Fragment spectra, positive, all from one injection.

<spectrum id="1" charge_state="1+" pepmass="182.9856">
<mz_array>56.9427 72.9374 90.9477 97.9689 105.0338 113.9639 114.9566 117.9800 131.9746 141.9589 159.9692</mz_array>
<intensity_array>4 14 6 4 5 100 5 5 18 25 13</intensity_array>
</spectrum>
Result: Likely inorganic or metal-containing ion. Estimated probability 0.80. Eluted at 1.7 min.

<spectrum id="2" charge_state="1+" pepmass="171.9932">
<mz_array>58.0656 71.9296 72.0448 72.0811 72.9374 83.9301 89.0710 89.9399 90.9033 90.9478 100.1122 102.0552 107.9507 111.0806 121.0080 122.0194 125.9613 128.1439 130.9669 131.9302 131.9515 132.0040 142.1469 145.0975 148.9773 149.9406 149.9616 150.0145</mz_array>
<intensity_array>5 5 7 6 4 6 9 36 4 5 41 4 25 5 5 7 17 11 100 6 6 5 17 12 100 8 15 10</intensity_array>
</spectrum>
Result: Likely inorganic or metal-containing ion. Estimated probability 0.80. Eluted at 1.8 min.

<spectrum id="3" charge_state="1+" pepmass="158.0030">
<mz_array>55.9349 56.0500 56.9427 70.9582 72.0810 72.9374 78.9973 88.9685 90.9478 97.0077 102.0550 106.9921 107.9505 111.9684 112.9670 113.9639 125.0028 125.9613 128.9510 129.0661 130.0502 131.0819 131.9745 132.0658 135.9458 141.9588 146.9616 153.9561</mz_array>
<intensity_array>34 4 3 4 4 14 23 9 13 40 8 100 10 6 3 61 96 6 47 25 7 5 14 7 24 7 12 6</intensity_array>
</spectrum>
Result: Probably not a sample metabolite as such: iron adduct ion, FeC5H10O2+. This scan alone may not settle the call. Estimated probability 0.95. Eluted at 1.5 min.

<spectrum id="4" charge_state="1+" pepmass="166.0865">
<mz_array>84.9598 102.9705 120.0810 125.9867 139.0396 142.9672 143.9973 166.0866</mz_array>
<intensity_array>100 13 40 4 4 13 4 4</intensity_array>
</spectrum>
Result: Composition C9H12NO2+; not identified further. Some main peaks are unassigned, so the spectrum may be mixed. Eluted at 1.7 min.

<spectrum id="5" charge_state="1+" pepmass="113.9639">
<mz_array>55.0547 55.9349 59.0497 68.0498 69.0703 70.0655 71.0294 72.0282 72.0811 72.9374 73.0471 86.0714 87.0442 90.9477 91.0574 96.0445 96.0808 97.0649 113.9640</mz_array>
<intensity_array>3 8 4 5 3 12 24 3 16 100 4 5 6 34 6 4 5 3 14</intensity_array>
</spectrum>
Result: Probably not a sample metabolite as such: iron adduct ion, FeC2H4NO+. Estimated probability 0.97. Eluted at 1.6 min.

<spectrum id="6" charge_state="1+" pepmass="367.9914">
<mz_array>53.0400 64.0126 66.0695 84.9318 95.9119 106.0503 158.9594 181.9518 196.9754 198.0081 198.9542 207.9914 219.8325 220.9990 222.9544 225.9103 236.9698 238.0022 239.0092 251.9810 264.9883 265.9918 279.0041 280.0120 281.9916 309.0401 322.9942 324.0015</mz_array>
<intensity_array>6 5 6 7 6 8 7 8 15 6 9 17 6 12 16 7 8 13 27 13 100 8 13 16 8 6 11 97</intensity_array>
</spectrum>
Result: Likely metal adduct ion. Estimated probability 0.78. Eluted at 1.6 min.

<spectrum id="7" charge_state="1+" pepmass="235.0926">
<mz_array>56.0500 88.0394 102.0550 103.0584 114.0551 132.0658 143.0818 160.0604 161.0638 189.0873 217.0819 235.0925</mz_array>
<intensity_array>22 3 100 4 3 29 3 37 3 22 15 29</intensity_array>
<annotation>"C3H6N+" "" "C4H8NO2+ from *CCNCC(=O)O" "" "" "C5H10NO3+" "" "C6H10NO4+ from *CCN(CC(=O)O)CC(=O)O" "" "C7H13N2O4+" "C8H13N2O5+" "C8H15N2O6+ precursor"</annotation>
</spectrum>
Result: [M+H]+ of C8H14N2O6, probably Ethylenediaminetriacetic acid, O=C(O)CNCCN(CC(=O)O)CC(=O)O. Estimated probability 0.71. Eluted at 1.5 min.
Candidates for C8H14N2O6 [M+H]+, with the chance of each: Ethylenediaminetriacetic acid, O=C(O)CNCCN(CC(=O)O)CC(=O)O: 71%; none of these: 29%

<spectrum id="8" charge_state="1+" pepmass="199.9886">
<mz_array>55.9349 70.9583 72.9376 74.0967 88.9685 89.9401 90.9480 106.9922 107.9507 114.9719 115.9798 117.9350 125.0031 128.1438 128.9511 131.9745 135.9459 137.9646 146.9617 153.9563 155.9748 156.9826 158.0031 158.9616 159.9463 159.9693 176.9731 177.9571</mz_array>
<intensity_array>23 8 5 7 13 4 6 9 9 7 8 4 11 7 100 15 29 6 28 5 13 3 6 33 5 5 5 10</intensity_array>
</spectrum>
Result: Likely inorganic or metal-containing ion. Estimated probability 0.80. Eluted at 1.7 min.

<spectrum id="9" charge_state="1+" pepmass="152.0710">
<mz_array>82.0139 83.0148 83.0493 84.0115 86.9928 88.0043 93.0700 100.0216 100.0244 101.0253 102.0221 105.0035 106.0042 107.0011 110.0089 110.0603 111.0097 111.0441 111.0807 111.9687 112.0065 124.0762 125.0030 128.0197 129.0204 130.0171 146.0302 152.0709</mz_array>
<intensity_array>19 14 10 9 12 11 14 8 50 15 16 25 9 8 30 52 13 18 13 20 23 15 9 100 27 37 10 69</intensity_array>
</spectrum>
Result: Ion formula probably C8H10NO2+. Some main peaks are unassigned, so the spectrum may be mixed. Eluted at 1.8 min.

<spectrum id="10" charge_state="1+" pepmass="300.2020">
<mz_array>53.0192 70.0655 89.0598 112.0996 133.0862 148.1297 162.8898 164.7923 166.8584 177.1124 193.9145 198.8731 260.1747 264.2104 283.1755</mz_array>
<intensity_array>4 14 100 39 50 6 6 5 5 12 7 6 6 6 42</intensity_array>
<annotation>"" "" "C4H9O2+" "" "C6H13O3+" "" "" "" "" "" "" "" "" "" "C12H27O7+"</annotation>
</spectrum>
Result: Tentatively Hexaethylene glycol, OCCOCCOCCOCCOCCOCCO (C12H26O7, [M+NH4]+). Estimated probability 0.64. Eluted at 1.8 min.
Candidates for C12H26O7 [M+NH4]+, with the chance of each: Hexaethylene glycol, OCCOCCOCCOCCOCCOCCO: 64%; none of these: 36%

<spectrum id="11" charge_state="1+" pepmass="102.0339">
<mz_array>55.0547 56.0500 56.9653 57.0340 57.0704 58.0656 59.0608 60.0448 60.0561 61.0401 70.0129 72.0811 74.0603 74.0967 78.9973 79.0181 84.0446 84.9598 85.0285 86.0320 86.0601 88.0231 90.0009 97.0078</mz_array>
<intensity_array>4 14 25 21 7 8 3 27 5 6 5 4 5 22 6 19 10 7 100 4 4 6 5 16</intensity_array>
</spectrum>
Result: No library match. No confident formula. Eluted at 1.6 min.

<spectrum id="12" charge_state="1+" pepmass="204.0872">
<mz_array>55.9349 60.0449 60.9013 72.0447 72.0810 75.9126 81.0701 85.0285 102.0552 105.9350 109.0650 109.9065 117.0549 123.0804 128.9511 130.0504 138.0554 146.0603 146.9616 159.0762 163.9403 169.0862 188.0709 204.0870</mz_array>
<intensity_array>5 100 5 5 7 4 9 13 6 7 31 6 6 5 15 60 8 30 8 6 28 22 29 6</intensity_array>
<annotation>"" "C2H6NO+" "" "C3H6NO+" "C4H10N+" "" "C6H9+" "C4H5O2+" "C4H8NO2+" "" "C7H9O+" "" "C5H9O3+" "" "" "C5H8NO3+" "C7H8NO2+" "" "" "" "" "" "" "C8H14NO5+ precursor"</annotation>
</spectrum>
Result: Composition C8H14NO5+; not identified further. This scan alone may not settle the call. Estimated probability 0.91. Eluted at 1.7 min.
Candidates, with the chance of each: CC1=NC2C(O1)OC(CO)C(O)C2O as [M+H]+: 5%; N-Acetyl-glucopyranosylamine, CC(=O)NC1OC(CO)C(O)C(O)C1O as [M+H-H2O]+: 5%; N-acetylglucosamine, CC(=O)NC1C(O)OC(CO)C(O)C1O as [M+H-H2O]+: 3%; none of these: 87%

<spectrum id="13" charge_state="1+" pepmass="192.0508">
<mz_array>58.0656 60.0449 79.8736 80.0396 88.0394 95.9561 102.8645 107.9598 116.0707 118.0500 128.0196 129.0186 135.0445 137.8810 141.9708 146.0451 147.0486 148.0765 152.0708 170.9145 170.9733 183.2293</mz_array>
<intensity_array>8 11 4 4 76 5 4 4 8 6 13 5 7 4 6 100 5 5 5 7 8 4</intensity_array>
<annotation>"C3H8N+" "C2H6NO+" "" "" "C3H6NO2+" "" "" "" "" "C4H8NO3+" "CH6NO6+" "C5H5O4+" "" "" "" "C5H8NO4+" "" "" "" "" "" ""</annotation>
</spectrum>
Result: [M+H]+ of C6H9NO6, probably Nitrilotriacetic acid, O=C(O)CN(CC(=O)O)CC(=O)O. Estimated probability 0.84. Eluted at 1.8 min.
Candidates for C6H9NO6 [M+H]+, with the chance of each: Nitrilotriacetic acid, O=C(O)CN(CC(=O)O)CC(=O)O: 84%; none of these: 16%

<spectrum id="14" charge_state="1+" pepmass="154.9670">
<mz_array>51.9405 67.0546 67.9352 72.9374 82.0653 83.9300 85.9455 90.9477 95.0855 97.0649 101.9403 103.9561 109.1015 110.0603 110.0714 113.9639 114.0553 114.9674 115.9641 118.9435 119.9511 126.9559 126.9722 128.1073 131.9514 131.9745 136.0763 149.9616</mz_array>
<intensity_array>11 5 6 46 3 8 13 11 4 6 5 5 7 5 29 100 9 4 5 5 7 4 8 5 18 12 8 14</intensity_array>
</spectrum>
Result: Likely inorganic or metal-containing ion. Estimated probability 0.80. Eluted at 1.5 min.

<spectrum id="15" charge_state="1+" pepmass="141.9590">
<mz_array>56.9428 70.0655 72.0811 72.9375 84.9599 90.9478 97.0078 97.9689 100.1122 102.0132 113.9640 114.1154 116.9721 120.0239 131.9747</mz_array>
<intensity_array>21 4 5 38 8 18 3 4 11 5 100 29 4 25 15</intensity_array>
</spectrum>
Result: Likely inorganic or metal-containing ion. Estimated probability 0.80. Eluted at 1.7 min.

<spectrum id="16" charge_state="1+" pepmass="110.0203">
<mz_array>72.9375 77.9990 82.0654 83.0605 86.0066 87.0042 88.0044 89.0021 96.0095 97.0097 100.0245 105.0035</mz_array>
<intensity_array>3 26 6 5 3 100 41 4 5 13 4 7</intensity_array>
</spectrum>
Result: Probably not a sample metabolite as such: magnesium adduct ion, MgC2H4N3O+. Estimated probability 0.91. Eluted at 1.8 min.

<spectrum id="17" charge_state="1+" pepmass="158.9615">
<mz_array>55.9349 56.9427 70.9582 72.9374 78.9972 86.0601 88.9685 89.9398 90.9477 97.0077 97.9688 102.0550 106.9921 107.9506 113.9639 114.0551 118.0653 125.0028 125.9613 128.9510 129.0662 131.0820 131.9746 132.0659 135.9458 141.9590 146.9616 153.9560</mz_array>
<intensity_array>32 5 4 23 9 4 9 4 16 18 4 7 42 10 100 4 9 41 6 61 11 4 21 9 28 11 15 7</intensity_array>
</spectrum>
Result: Likely inorganic or metal-containing ion. Estimated probability 0.80. Eluted at 1.6 min.

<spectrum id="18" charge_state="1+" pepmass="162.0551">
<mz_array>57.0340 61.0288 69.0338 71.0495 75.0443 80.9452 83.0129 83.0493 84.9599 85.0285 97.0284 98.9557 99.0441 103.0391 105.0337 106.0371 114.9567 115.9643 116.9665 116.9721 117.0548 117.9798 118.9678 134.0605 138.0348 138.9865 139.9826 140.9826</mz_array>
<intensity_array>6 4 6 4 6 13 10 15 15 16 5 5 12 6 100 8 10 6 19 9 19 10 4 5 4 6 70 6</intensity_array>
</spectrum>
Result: Composition C9H8NO2+; not identified further. Eluted at 1.7 min.

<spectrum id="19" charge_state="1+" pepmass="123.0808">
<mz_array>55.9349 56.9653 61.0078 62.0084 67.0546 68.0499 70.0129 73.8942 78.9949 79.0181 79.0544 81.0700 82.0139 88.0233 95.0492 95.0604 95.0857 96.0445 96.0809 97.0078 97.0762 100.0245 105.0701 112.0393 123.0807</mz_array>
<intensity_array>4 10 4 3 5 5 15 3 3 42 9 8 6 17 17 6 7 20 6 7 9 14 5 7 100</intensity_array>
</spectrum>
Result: Ion C8H11O+, likely [M+H]+ of C8H10O; structure open. Eluted at 1.6 min.

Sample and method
Organism: Homo sapiens
Instrument: Q Exactive
Study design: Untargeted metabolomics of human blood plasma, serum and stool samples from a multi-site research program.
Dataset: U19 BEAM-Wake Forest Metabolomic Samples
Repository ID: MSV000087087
